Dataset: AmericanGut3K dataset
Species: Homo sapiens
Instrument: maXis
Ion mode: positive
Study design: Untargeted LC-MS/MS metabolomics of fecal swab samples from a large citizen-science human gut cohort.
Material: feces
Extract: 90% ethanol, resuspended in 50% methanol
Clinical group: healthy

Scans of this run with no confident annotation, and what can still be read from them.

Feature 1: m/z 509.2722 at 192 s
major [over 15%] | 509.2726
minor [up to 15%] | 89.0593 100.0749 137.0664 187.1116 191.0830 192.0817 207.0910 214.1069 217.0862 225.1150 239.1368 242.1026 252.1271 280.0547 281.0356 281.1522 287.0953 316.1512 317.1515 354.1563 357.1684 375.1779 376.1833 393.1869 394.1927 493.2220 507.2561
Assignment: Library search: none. Formula: undetermined. By mass alone: 89.0593 C4H9O2+.

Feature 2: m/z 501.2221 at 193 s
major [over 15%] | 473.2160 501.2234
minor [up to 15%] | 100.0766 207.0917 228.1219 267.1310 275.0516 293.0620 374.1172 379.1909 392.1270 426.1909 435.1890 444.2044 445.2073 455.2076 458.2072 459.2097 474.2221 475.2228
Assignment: Likely formula C25H30N6O4 ([M+Na]+, ion C25H30N6NaO4+).

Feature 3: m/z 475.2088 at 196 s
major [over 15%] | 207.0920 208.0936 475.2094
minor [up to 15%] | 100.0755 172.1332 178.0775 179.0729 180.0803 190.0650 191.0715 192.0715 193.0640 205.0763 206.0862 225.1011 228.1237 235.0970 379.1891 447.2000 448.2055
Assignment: Tentatively O=C(O)CCCC1=NC2(CCC(O)C2)C(=O)N1Cc1ccc(-c2ccccc2-c2nn[nH]n2)cc1 or a related isomer (C25H26N6O4, [M+H]+). Estimated probability 0.51.
Peak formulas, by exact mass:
- 475.2094: C25H27N6O4+ precursor
- 225.1011: C14H13N2O+
- 207.0920: C14H11N2+
- 190.0650: C14H8N+
- 180.0803: C13H10N+
- 172.1332: C9H18NO2+
Chance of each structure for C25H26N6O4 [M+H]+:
- O=C(O)CCCC1=NC2(CCC(O)C2)C(=O)N1Cc1ccc(-c2ccccc2-c2nn[nH]n2)cc1 0.27
- something else 0.73

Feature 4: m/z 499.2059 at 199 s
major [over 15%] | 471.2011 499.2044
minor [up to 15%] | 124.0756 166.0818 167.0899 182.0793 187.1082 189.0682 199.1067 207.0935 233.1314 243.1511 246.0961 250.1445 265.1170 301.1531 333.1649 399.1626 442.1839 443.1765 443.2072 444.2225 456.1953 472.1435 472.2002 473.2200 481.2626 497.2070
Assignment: Composition C25H28N6NaO4+; not identified further. Another ion of the same compound would help confirm this.

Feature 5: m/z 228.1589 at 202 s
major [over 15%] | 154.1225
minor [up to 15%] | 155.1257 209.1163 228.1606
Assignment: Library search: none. Tentative formulas, best first: C12H22NO3+ (34% of fragment height). By mass alone: 154.1225 C9H16NO+.

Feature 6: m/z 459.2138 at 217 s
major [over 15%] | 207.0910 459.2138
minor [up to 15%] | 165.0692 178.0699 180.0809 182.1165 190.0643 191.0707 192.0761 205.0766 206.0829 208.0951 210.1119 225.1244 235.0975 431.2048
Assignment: [M+H]+ of C25H26N6O3; best candidate, uncertain: CCCCc1nc(C)c(CC(=O)O)c(=O)n1Cc1ccc(-c2ccccc2-c2nn[nH]n2)cc1. Likely class: Benzene and substituted derivatives. Estimated probability 0.51.
Peak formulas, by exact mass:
- 459.2138: C25H27N6O3+ precursor
- 235.0975: C14H11N4+
- 210.1119: C11H16NO3+
- 207.0910: C14H11N2+
- 191.0707: C11H11O3+
- 190.0643: C14H8N+
- 180.0809: C13H10N+
Chance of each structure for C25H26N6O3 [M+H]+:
- CCCCc1nc(C)c(CC(=O)O)c(=O)n1Cc1ccc(-c2ccccc2-c2nn[nH]n2)cc1 0.51
- CC(O)CCC1=NC2(CCC(=O)C2)C(=O)N1Cc1ccc(-c2ccccc2-c2nn[nH]n2)cc1 (in silico) 0.03
- something else 0.46

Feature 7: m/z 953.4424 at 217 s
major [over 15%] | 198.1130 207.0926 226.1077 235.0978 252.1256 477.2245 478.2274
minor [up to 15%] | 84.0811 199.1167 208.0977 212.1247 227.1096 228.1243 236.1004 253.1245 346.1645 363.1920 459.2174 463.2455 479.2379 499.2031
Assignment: Best ion formula, uncertain: C50H57N12O8+. Another ion of the same compound would help confirm this. Estimated probability 0.71.
Peak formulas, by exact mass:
- 253.1245: C6H17N6O5+
- 252.1256: C16H16N2O+•
- 235.0978: C14H11N4+

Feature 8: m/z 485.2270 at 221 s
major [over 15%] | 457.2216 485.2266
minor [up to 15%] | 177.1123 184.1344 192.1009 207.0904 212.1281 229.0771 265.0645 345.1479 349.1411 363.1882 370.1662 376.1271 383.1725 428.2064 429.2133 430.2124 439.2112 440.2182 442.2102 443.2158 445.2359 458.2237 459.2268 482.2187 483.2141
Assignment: Best ion formula, uncertain: C25H30N6NaO3+.

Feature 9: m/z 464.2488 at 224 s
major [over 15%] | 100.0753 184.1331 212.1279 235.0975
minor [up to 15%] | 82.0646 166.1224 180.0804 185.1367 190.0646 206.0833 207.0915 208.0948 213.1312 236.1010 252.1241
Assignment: Best ion formula, uncertain: C25H31N6O3+. What was isolated is the M+1 isotope of that ion. Estimated probability 0.78.

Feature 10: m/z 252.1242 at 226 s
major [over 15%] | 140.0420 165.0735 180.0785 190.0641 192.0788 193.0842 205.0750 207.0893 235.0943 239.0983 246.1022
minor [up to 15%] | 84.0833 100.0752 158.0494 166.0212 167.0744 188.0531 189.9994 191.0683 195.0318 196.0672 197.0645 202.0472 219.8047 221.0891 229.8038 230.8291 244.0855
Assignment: Best ion formula, uncertain: C14H14N5+. Much of the strong signal is not assigned to this ion.

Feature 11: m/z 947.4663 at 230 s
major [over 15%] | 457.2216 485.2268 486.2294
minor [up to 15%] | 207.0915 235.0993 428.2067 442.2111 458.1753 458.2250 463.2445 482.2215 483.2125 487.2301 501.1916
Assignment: Best ion formula, uncertain: C50H60N12NaO6+. Another ion of the same compound would help confirm this. Estimated probability 0.69.

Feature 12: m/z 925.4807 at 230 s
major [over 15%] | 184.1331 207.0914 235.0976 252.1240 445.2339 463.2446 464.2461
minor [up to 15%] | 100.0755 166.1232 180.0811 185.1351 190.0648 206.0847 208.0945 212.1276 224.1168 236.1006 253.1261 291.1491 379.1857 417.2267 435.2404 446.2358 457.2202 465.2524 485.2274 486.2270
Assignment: Best ion formula, uncertain: C50H61N12O6+. Another ion of the same compound would help confirm this. Estimated probability 0.73.
Peak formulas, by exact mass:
- 252.1240: C14H14N5+
- 235.0976: C14H11N4+
- 212.1276: C11H18NO3+
- 207.0914: C14H11N2+
- 184.1331: C10H18NO2+
- 180.0811: C13H10N+
- 166.1232: C10H16NO+
- 100.0755: C5H10NO+

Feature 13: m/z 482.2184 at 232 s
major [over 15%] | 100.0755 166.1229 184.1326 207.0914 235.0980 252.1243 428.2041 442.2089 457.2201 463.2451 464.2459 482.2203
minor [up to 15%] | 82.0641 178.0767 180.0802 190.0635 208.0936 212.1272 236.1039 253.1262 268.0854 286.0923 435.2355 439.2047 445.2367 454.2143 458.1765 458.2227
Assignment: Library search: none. Formula: undetermined. By mass alone: 166.1229 C10H16NO+, 100.0755 C5H10NO+.

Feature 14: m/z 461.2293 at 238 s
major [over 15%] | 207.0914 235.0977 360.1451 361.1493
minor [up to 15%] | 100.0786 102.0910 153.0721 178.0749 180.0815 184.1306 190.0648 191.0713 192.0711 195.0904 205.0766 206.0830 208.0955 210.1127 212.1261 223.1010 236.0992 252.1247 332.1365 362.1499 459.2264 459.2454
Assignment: Likely formula C25H28N6O3 ([M+H]+, ion C25H29N6O3+). Estimated probability 0.75.
Peak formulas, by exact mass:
- 360.1451: C20H18N5O2+
- 252.1247: C14H14N5+
- 235.0977: C14H11N4+
- 210.1127: C11H16NO3+
- 207.0914: C14H11N2+
- 190.0648: C14H8N+
- 102.0910: C5H12NO+

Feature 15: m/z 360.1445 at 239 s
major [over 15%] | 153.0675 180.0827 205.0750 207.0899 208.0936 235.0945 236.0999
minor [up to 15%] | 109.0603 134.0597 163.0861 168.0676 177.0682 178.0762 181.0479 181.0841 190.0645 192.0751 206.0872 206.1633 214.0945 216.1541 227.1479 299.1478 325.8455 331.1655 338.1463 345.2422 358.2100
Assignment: Composition C20H18N5O2+; not identified further. This scan alone may not settle the call.

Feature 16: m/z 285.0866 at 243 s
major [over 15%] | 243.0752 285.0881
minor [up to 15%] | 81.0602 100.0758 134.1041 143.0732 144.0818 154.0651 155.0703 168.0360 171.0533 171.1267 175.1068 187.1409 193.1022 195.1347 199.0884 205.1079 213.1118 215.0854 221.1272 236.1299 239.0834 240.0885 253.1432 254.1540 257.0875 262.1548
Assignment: Likely formula C15H12N2O4 ([M+H]+, ion C15H13N2O4+). Estimated probability 0.71.
Peak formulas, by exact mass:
- 285.0881: C15H13N2O4+ precursor
- 243.0752: C13H11N2O3+
- 154.0651: C11H8N+

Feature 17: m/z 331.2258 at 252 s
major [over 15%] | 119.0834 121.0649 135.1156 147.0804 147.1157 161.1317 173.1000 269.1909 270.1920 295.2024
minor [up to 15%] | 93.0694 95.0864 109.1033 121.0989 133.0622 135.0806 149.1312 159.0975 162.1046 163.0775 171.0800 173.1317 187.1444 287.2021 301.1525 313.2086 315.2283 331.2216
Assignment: Best ion formula, uncertain: C21H31O3+. This scan alone may not settle the call.

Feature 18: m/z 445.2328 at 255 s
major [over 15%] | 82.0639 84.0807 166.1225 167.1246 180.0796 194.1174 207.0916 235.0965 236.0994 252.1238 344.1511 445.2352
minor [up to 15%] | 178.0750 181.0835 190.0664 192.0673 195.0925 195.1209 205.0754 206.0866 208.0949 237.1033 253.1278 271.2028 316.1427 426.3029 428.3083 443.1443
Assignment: Likely formula C25H28N6O2 ([M+H]+, ion C25H29N6O2+). Likely class: Benzene and substituted derivatives. Estimated probability 0.83.
Peak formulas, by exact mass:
- 445.2352: C25H29N6O2+ precursor
- 316.1427: C20H18N3O+
- 252.1238: C14H14N5+
- 235.0965: C14H11N4+
- 207.0916: C14H11N2+
- 205.0754: C14H9N2+
- 194.1174: C11H16NO2+
- 180.0796: C13H10N+
- 166.1225: C10H16NO+
- 84.0807: C5H10N+
Chance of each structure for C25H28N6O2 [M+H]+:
- CCCCC(=O)NC1(C(=O)NCc2ccc(-c3ccccc3-c3nn[nH]n3)cc2)CC=CC1 (in silico) 0.12
- something else 0.88

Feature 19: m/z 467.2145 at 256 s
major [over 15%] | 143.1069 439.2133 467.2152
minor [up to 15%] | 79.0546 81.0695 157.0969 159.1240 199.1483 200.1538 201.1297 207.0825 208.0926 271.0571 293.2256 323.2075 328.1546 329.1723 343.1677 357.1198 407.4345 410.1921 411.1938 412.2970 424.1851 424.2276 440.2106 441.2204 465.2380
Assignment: Best ion formula, uncertain: C25H28N6NaO2+. Another ion of the same compound would help confirm this.
